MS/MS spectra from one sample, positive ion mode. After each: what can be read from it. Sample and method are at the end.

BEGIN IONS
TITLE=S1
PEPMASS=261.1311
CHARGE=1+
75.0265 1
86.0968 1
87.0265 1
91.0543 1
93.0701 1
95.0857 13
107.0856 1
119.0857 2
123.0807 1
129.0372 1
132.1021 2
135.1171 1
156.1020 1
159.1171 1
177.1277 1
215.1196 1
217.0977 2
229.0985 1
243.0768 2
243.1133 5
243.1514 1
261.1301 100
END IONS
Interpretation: [M+Na]+ of C10H22O6, probably pentaethylene glycol, OCCOCCOCCOCCOCCO. Another ion of the same compound would help confirm this. Confidence 0.80. RT = 2.3 min.
Peak assignments: 261.1301 = C10H22NaO6+ (precursor); 135.1171 = C10H15+; 123.0807 = C8H11O+; 119.0857 = C9H11+; 107.0856 = C8H11+; 95.0857 = C7H11+; 93.0701 = C7H9+; 91.0543 = C7H7+

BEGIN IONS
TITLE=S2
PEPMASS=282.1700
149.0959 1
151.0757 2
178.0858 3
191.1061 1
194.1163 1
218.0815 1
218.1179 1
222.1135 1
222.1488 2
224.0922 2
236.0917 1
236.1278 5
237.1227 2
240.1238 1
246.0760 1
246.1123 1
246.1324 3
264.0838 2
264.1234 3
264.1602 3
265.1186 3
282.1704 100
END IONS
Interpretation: Likely formula C15H23NO4 ([M+H]+, ion C15H24NO4+). Confidence 0.71. RT = 1.6 min.
Peak assignments: 282.1704 = C15H24NO4+ (precursor); 264.1602 = C15H22NO3+; 240.1238 = C12H18NO4+; 236.1278 = C13H18NO3+; 224.0922 = C11H14NO4+; 222.1488 = C13H20NO2+; 222.1135 = C12H16NO3+; 218.1179 = C13H16NO2+; 191.1061 = C12H15O2+; 178.0858 = C10H12NO2+; 151.0757 = C9H11O2+; 149.0959 = C10H13O+

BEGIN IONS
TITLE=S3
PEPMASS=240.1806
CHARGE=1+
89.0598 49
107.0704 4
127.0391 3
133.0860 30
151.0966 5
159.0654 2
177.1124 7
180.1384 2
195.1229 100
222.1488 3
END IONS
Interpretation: [M+NH4]+ of C10H22O5, probably 3,6,9,12-Tetraoxatetradecan-1-ol, CCOCCOCCOCCOCCO. Class: Organooxygen compounds. Confidence 0.72. RT = 1.8 min.
Peak assignments: 195.1229 = C8H19O5+; 177.1124 = C8H17O4+; 151.0966 = C6H15O4+; 107.0704 = C4H11O3+; 89.0598 = C4H9O2+
Structure candidates for C10H22O5 [M+NH4]+, most likely first: 3,6,9,12-Tetraoxatetradecan-1-ol, CCOCCOCCOCCOCCO, p=0.72; none of these, p=0.28

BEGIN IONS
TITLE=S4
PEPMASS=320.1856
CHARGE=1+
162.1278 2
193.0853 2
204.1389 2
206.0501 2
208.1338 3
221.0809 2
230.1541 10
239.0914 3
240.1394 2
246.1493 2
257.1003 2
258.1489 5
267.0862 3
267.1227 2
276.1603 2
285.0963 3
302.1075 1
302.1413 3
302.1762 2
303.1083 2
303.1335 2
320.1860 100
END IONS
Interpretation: Tentative composition C18H26NO4+. Confidence 0.76. RT = 2.4 min.
Peak assignments: 320.1860 = C18H26NO4+ (precursor); 302.1762 = C18H24NO3+; 276.1603 = C16H22NO3+; 258.1489 = C16H20NO2+; 246.1493 = C15H20NO2+; 240.1394 = C16H18NO+; 230.1541 = C15H20NO+; 221.0809 = C12H13O4+; 208.1338 = C12H18NO2+; 204.1389 = C13H18NO+; 193.0853 = C11H13O3+; 162.1278 = C11H16N+

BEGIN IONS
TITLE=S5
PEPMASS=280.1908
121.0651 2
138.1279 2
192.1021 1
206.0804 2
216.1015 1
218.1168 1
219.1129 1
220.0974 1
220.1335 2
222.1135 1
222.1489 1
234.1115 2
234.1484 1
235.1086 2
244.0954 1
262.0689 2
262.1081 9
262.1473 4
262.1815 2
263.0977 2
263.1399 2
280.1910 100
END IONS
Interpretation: Tentative composition C16H26NO3+. This scan alone may not settle the call. RT = 2.1 min

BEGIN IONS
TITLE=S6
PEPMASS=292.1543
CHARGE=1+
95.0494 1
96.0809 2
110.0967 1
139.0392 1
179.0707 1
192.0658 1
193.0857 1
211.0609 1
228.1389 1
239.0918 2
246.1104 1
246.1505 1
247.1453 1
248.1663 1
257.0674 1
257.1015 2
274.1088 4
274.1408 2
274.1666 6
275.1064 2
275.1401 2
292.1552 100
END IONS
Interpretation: Likely formula C16H21NO4 ([M+H]+, ion C16H22NO4+). This scan alone may not settle the call. Confidence 0.80. RT = 2.0 min.
Peak assignments: 292.1552 = C16H22NO4+ (precursor); 228.1389 = C15H18NO+; 193.0857 = C11H13O3+; 192.0658 = C10H10NO3+; 179.0707 = C10H11O3+; 139.0392 = C7H7O3+; 110.0967 = C7H12N+; 96.0809 = C6H10N+; 95.0494 = C6H7O+

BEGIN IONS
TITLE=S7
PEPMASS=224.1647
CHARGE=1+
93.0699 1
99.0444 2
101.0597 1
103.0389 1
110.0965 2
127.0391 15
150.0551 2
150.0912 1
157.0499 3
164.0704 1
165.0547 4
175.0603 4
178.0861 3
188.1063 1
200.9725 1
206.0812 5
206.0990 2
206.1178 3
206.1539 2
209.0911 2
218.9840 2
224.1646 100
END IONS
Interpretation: Tentative composition C13H22NO2+. This spectrum alone may not be enough to confirm it. RT = 1.7 min

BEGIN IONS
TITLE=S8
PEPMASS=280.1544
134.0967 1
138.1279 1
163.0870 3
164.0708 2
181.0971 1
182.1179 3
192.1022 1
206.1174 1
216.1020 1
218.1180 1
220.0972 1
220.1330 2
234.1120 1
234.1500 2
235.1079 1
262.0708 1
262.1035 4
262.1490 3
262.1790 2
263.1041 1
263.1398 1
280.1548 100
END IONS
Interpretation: Composition C15H22NO4+; not identified further. Confidence 0.95. RT = 1.7 min.
Peak assignments: 280.1548 = C15H22NO4+ (precursor); 234.1500 = C14H20NO2+; 234.1120 = C13H16NO3+; 220.1330 = C13H18NO2+; 220.0972 = C12H14NO3+; 218.1180 = C13H16NO2+; 216.1020 = C13H14NO2+; 206.1174 = C12H16NO2+; 192.1022 = C11H14NO2+; 182.1179 = C10H16NO2+; 164.0708 = C9H10NO2+; 138.1279 = C9H16N+; 134.0967 = C9H12N+

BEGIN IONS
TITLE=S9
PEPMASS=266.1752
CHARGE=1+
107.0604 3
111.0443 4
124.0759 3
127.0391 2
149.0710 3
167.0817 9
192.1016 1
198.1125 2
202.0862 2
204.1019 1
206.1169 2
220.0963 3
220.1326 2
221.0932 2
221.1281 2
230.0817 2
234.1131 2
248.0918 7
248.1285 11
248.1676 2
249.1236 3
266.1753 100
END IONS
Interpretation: Composition C15H24NO3+; not identified further. This scan alone may not settle the call. RT = 2.3 min

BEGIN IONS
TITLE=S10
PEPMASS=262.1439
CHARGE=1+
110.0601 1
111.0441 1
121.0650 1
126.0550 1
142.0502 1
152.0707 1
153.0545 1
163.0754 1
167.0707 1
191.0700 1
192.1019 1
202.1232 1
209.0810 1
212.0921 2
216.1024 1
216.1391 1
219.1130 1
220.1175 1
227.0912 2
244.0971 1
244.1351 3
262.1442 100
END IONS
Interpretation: Likely formula C15H19NO3 ([M+H]+, ion C15H20NO3+). Confidence 0.72. RT = 1.6 min.
Peak assignments: 262.1442 = C15H20NO3+ (precursor); 216.1391 = C14H18NO+; 216.1024 = C13H14NO2+; 202.1232 = C13H16NO+; 192.1019 = C11H14NO2+; 191.0700 = C11H11O3+; 167.0707 = C9H11O3+; 163.0754 = C10H11O2+; 153.0545 = C8H9O3+; 152.0707 = C8H10NO2+; 142.0502 = C6H8NO3+; 126.0550 = C6H8NO2+; 121.0650 = C8H9O+; 111.0441 = C6H7O2+; 110.0601 = C6H8NO+

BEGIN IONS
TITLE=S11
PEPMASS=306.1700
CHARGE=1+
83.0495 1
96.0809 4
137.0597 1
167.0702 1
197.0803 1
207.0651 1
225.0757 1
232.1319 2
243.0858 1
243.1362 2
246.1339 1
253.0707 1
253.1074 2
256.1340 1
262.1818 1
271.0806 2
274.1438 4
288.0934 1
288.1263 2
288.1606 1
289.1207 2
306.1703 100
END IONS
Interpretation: Likely formula C17H23NO4 ([M+H]+, ion C17H24NO4+). Confidence 0.85. RT = 1.7 min.
Peak assignments: 306.1703 = C17H24NO4+ (precursor); 288.1606 = C17H22NO3+; 274.1438 = C16H20NO3+; 256.1340 = C16H18NO2+; 207.0651 = C11H11O4+; 197.0803 = C10H13O4+; 167.0702 = C9H11O3+; 137.0597 = C8H9O2+; 96.0809 = C6H10N+; 83.0495 = C5H7O+
Structure candidates for C17H23NO4 [M+H]+, most likely first: COC1CC=C2CCN3CCCC4(O)COC(=O)C=C4C23C1, p=0.18; none of these, p=0.82

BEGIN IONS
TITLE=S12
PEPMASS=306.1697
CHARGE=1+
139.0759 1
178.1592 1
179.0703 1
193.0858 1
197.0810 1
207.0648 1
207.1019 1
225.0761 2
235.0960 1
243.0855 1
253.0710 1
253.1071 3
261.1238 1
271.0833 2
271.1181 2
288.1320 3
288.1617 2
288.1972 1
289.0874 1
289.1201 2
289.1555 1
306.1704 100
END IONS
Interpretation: Composition C17H24NO4+; not identified further. This scan alone may not settle the call. RT = 2.4 min

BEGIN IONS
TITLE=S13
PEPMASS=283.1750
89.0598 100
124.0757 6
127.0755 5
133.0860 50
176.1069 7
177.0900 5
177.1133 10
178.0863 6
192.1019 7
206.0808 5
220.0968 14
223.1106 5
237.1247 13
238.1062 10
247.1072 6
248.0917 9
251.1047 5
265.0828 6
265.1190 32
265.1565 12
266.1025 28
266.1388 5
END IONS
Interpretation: Small ions: 124.0757 C7H10NO+, 89.0598 C4H9O2+. RT = 2.3 min

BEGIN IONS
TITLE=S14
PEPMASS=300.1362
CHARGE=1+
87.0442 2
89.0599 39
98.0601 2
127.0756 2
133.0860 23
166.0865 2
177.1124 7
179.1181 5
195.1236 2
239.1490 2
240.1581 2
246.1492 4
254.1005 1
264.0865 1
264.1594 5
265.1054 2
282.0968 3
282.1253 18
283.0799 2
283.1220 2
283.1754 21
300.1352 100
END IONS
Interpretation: Mass differences fit H2O to 282.1253, HCl to 264.1594. Small ions: 89.0599 C4H9O2+. RT = 1.9 min

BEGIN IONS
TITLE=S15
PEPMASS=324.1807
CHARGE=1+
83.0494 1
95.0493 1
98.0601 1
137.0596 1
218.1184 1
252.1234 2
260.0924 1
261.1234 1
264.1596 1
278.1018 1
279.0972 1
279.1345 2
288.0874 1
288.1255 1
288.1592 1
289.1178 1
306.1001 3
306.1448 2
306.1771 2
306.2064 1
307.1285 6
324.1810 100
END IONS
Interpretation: Tentative composition C17H26NO5+. Another ion of the same compound would help confirm this. RT = 1.8 min

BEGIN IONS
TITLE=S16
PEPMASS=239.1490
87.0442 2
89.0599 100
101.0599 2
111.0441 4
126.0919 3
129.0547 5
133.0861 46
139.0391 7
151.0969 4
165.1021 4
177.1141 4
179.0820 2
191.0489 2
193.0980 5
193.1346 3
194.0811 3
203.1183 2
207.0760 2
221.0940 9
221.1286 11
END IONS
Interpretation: Tentative formulas, best first: C10H23O6+ (50% of fragment height). Top candidate: [M+H]+ of C10H22O6. Under C10H23O6+: fragment formulas: 129.0547 C6H9O3+, 89.0599 C4H9O2+. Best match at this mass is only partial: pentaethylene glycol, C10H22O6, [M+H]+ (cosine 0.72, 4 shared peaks). RT = 1.5 min

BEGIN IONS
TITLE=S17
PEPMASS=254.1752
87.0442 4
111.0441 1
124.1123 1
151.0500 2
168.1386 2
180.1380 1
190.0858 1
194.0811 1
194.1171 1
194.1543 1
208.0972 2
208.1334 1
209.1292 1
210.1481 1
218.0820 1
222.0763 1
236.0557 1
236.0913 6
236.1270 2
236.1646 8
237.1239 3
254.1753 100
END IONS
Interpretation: Tentative composition C14H24NO3+. RT = 1.9 min

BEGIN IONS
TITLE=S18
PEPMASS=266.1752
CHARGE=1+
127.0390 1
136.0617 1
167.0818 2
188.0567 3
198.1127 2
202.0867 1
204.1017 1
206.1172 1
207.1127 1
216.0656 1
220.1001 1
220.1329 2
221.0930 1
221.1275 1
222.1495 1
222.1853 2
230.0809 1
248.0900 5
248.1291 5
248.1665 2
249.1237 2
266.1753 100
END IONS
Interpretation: Composition C15H24NO3+; not identified further. RT = 1.9 min

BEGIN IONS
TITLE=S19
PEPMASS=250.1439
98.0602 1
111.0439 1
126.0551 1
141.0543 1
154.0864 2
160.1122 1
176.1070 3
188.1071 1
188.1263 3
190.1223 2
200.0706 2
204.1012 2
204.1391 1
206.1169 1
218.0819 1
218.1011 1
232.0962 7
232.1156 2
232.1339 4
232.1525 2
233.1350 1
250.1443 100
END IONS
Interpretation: Tentative composition C14H20NO3+. Confidence 0.76. RT = 1.8 min.
Peak assignments: 250.1443 = C14H20NO3+ (precursor); 232.1339 = C14H18NO2+; 206.1169 = C12H16NO2+; 204.1391 = C13H18NO+; 204.1012 = C12H14NO2+; 190.1223 = C12H16NO+; 188.1071 = C12H14NO+; 176.1070 = C11H14NO+; 160.1122 = C11H14N+; 154.0864 = C8H12NO2+; 141.0543 = C7H9O3+; 126.0551 = C6H8NO2+; 111.0439 = C6H7O2+; 98.0602 = C5H8NO+

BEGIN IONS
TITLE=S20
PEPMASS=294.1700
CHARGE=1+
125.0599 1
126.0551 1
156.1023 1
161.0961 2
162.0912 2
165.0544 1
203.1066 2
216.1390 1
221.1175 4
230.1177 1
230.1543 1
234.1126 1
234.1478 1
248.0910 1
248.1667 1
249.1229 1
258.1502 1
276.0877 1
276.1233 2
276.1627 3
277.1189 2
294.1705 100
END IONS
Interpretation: Tentative composition C16H24NO4+. Confidence 0.89. RT = 1.7 min.
Peak assignments: 294.1705 = C16H24NO4+ (precursor); 234.1126 = C13H16NO3+; 230.1543 = C15H20NO+; 230.1177 = C14H16NO2+; 221.1175 = C13H17O3+; 216.1390 = C14H18NO+; 203.1066 = C13H15O2+; 165.0544 = C9H9O3+; 162.0912 = C10H12NO+; 161.0961 = C11H13O+; 156.1023 = C8H14NO2+; 126.0551 = C6H8NO2+; 125.0599 = C7H9O2+

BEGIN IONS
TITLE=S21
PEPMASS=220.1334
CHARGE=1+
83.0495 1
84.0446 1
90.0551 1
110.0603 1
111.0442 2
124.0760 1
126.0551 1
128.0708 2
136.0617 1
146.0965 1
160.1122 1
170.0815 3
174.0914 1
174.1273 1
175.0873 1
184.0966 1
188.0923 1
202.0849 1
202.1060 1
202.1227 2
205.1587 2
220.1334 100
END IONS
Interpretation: Likely formula C13H17NO2 ([M+H]+, ion C13H18NO2+). Confidence 0.77. RT = 1.8 min.
Peak assignments: 220.1334 = C13H18NO2+ (precursor); 202.1227 = C13H16NO+; 174.1273 = C12H16N+; 174.0914 = C11H12NO+; 160.1122 = C11H14N+; 146.0965 = C10H12N+; 128.0708 = C6H10NO2+; 126.0551 = C6H8NO2+; 124.0760 = C7H10NO+; 111.0442 = C6H7O2+; 110.0603 = C6H8NO+; 90.0551 = C3H8NO2+; 84.0446 = C4H6NO+; 83.0495 = C5H7O+

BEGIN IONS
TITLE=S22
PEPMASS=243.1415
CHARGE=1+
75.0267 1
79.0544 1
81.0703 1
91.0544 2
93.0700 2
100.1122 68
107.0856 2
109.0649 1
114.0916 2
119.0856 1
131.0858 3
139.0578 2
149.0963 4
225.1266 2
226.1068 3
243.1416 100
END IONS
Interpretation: No annotation. RT = 2.0 min

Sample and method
Source given for the study: Ocean Environmental Samples
Mass spectrometer: Q Exactive
Sample metadata: method: Q Exactive LC-MS
Study: 220420 PlumesBlooms EnvMetabOrbi
